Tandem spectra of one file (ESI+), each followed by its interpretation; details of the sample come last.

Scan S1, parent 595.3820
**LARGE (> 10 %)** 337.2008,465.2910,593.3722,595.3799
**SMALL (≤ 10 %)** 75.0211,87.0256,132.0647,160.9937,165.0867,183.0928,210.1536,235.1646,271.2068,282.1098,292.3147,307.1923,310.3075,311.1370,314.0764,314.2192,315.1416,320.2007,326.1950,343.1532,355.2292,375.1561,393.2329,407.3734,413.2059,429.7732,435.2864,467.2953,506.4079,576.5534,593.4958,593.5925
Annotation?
By mass alone: 132.0647 C5H10NO3+. No confident formula. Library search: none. tR 395 s.

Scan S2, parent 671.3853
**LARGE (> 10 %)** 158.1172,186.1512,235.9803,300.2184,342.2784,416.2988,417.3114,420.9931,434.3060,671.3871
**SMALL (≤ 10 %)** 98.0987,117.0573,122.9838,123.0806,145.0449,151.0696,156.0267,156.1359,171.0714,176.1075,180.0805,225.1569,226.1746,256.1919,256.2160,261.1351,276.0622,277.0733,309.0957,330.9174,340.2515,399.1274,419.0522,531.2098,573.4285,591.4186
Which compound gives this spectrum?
Precursor loses HPO3 to 591.4186. By mass alone: 123.0806 C8H11O+. No confident formula. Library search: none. tR 140 s.

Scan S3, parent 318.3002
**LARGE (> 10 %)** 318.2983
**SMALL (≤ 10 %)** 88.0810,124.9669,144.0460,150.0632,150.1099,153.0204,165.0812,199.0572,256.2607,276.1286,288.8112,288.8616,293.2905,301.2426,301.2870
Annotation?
Ion formula probably C18H40NO3+. tR 216 s.

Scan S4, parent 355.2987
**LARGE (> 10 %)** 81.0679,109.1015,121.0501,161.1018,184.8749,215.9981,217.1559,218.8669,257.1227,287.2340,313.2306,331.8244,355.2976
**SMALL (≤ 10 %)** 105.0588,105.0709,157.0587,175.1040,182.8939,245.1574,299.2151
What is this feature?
Precursor loses C5H8 to 287.2340. By mass alone: 109.1015 C8H13+. No confident formula. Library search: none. tR 479 s.

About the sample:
Organism or sample type: Homo sapiens
Acquired on: maXis
Sample: material: feces; method: reverse phase C18, ESI positive, maXis II; extract: methanol-water (1:1); clinical group: healthy
Project: twin study
